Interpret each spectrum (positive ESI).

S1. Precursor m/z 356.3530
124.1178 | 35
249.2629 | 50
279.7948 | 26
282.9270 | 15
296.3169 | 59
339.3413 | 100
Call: The ion is C22H46NO2+. Some main peaks are unassigned, so the spectrum may be mixed. Retention 23.4 min.

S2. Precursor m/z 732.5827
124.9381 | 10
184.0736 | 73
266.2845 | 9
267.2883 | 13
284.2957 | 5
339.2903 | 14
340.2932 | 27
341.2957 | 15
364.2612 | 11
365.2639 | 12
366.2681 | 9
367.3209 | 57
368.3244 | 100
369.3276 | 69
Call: Best ion formula, uncertain: C41H81NO7P+. What was isolated is the M+2 isotope of that ion. Retention 23.1 min.

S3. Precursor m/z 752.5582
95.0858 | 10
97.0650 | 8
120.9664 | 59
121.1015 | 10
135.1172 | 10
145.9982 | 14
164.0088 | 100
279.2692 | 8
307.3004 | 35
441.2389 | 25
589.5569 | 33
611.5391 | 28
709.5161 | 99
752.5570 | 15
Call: Likely formula C41H80NO7P ([M+Na]+, ion C41H80NNaO7P+). Likely class: Glycerophospholipids. A better scan would help confirm this. Retention 23.2 min.
Peak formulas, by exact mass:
- 752.5570 precursor
- 709.5161 C39H75NaO7P+ loss of C2H5N
- 611.5391 C39H72NaO3+
- 589.5569 C39H73O3+
- 441.2389 C21H39NaO6P+
- 307.3004 C21H39O+
- 279.2692 C19H35O+
- 164.0088 C2H8NNaO4P+
- 145.9982 C2H6NNaO3P+
- 135.1172 C10H15+
- 121.1015 C9H13+
- 97.0650 C6H9O+
- 95.0858 C7H11+

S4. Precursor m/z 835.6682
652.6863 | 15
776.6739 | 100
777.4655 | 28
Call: Best ion formula, uncertain: C47H93N2NaO6P+. A better scan would help confirm this. Retention 23.4 min.

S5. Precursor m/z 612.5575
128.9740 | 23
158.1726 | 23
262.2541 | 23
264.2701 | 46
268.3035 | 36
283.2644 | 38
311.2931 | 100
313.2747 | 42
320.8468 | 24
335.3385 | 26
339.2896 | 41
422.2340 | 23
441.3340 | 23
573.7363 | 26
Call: The ion is C37H74NO5+. Retention 23.4 min.

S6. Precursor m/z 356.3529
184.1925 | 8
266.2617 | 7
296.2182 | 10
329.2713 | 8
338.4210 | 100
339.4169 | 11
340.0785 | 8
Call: The ion is C22H46NO2+. Some main peaks are unassigned, so the spectrum may be mixed. Retention 23.0 min.

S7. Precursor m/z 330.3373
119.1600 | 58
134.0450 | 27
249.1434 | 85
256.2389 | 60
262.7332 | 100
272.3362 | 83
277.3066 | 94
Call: The ion is C20H44NO2+. Some main peaks are unassigned, so the spectrum may be mixed. Retention 23.3 min.

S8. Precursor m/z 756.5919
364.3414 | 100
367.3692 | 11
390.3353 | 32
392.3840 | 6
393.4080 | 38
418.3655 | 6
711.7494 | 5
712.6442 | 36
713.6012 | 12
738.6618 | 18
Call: Best ion formula, uncertain: C43H83NO7P+. A better scan would help confirm this. Some main peaks are unassigned, so the spectrum may be mixed. Retention 23.3 min.

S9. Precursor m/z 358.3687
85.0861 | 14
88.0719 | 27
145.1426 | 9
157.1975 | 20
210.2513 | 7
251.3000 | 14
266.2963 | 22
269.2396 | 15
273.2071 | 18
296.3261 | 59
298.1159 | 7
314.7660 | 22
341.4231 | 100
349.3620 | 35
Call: The ion is C22H48NO2+. Some main peaks are unassigned, so the spectrum may be mixed. Retention 23.0 min.

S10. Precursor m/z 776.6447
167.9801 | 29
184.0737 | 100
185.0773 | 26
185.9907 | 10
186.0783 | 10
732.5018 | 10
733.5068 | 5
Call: A weak lead: PC O-36:1, C44H88NO7P, [M+H]+. What was isolated is the M+2 isotope of that ion. Retention 23.2 min.

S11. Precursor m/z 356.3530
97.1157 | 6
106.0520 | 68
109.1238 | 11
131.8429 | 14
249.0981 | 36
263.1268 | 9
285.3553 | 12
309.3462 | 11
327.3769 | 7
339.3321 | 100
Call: The ion is C22H46NO2+. Some main peaks are unassigned, so the spectrum may be mixed. Retention 23.1 min.

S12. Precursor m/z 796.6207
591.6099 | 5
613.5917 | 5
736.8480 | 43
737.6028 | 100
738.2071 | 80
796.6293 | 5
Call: Best ion formula, uncertain: C44H88NNaO7P+. A better scan would help confirm this. Some main peaks are unassigned, so the spectrum may be mixed. Retention 23.0 min.

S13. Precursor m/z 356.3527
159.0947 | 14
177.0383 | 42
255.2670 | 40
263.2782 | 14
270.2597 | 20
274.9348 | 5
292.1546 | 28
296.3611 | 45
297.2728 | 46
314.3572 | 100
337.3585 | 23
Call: Best ion formula, uncertain: C22H46NO2+. Retention 22.8 min.

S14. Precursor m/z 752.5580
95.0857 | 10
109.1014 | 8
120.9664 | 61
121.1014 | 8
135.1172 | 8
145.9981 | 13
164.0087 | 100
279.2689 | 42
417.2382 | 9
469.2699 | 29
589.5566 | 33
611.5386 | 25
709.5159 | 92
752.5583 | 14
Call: Likely formula C41H80NO7P ([M+Na]+, ion C41H80NNaO7P+). Likely class: Glycerophospholipids. A better scan would help confirm this. Retention 23.1 min.
Peak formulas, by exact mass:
- 752.5583 precursor
- 709.5159 C39H75NaO7P+ loss of C2H5N
- 611.5386 C39H72NaO3+
- 589.5566 C39H73O3+
- 469.2699 C23H43NaO6P+
- 417.2382 C19H39NaO6P+
- 279.2689 C19H35O+
- 164.0087 C2H8NNaO4P+
- 145.9981 C2H6NNaO3P+
- 135.1172 C10H15+
- 121.1014 C9H13+
- 109.1014 C8H13+
- 95.0857 C7H11+

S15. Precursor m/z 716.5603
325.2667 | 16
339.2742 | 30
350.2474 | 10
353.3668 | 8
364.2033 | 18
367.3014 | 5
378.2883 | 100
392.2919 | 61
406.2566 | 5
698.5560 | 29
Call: Best ion formula, uncertain: C40H79NO7P+. Retention 22.7 min.

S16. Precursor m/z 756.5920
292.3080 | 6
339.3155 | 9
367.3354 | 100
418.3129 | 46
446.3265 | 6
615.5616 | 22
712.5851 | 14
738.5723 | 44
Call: Best ion formula, uncertain: C43H83NO7P+. A better scan would help confirm this. Retention 23.1 min.

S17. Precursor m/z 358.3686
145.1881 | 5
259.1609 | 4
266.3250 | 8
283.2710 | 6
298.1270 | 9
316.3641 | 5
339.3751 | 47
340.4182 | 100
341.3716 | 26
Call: Best ion formula, uncertain: C22H48NO2+. Some main peaks are unassigned, so the spectrum may be mixed. Retention 22.7 min.

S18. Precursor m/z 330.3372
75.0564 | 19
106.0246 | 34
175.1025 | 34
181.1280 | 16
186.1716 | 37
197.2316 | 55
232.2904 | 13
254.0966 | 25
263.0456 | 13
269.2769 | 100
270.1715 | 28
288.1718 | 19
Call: Best ion formula, uncertain: C20H44NO2+. Some main peaks are unassigned, so the spectrum may be mixed. Retention 23.1 min.

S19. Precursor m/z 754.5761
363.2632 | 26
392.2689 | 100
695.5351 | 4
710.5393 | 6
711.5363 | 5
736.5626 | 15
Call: A weak lead: PE 38:2, C43H82NO8P, [M+H-H2O]+. A better scan would help confirm this. Retention 23.0 min.

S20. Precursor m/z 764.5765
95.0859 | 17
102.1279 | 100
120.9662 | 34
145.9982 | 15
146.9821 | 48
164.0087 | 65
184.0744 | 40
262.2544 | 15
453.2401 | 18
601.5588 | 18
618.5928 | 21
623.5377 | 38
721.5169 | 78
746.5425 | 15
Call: Fragments with one fitting formula: 102.1279 C6H16N+, 95.0859 C7H11+. No formula scored well. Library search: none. Retention 23.0 min.

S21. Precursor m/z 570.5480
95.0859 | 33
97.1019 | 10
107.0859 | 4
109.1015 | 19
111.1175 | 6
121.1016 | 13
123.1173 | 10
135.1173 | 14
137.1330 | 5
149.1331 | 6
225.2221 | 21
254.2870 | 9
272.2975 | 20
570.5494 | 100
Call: Fragments with one fitting formula: 149.1331 C11H17+, 137.1330 C10H17+, 135.1173 C10H15+, 123.1173 C9H15+, 121.1016 C9H13+, 111.1175 C8H15+, 109.1015 C8H13+, 107.0859 C8H11+, 97.1019 C7H13+, 95.0859 C7H11+. No formula scored well. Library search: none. Retention 22.8 min.

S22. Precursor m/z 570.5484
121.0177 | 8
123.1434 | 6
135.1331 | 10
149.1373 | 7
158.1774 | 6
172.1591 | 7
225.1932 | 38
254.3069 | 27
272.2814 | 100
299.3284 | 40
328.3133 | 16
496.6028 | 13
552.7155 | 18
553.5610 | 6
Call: Best ion formula, uncertain: C35H72NO4+. A better scan would help confirm this. Some main peaks are unassigned, so the spectrum may be mixed. Retention 23.0 min.

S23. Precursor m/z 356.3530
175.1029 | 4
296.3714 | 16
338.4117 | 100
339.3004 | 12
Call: The ion is C22H46NO2+. Some main peaks are unassigned, so the spectrum may be mixed. Retention 23.3 min.

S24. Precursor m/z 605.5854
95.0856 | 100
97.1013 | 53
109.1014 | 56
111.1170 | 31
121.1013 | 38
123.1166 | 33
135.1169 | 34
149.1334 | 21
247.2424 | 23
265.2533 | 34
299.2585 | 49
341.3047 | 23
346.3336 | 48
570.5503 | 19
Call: Reads as inorganic or metal-containing ion. A better scan would help confirm this. Retention 22.8 min.

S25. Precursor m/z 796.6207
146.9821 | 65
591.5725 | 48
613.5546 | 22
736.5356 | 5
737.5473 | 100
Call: Best ion formula, uncertain: C44H88NNaO7P+. Likely class: Glycerophospholipids. Retention 23.0 min.
Peak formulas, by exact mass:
- 737.5473 C41H79NaO7P+ loss of C3H9N
- 613.5546 C39H74NaO3+
- 591.5725 C39H75O3+
- 146.9821 C2H5NaO4P+

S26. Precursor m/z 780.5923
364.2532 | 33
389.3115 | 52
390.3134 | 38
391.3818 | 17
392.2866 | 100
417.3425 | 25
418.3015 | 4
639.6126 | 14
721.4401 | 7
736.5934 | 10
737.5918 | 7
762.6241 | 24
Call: The ion is C45H83NO7P+. Retention 22.8 min.

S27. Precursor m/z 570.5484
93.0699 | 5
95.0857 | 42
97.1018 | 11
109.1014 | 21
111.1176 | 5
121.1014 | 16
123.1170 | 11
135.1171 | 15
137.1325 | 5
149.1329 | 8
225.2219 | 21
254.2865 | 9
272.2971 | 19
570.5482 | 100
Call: Fragments with one fitting formula: 149.1329 C11H17+, 137.1325 C10H17+, 135.1171 C10H15+, 123.1170 C9H15+, 121.1014 C9H13+, 109.1014 C8H13+, 97.1018 C7H13+, 95.0857 C7H11+, 93.0699 C7H9+. Tentative formulas, best first: C35H72NO4+ (75% of fragment height). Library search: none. Retention 23.0 min.

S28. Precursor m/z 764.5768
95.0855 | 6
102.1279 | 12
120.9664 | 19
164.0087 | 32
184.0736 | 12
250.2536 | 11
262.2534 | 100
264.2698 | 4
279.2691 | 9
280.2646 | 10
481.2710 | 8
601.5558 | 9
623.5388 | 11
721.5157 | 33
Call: Fragments with one fitting formula: 102.1279 C6H16N+, 95.0855 C7H11+. No formula scored well. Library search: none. Retention 22.7 min.

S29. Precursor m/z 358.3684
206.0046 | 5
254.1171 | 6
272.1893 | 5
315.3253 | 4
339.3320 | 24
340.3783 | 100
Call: Best ion formula, uncertain: C22H48NO2+. Retention 23.1 min.

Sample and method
Source: Homo sapiens
Mass spectrometer: LTQ Orbitrap Velos
Time: 48 h
Treatment: viral protein orf8 plasmid
Strain: HEK293T
Material: cells
Dataset: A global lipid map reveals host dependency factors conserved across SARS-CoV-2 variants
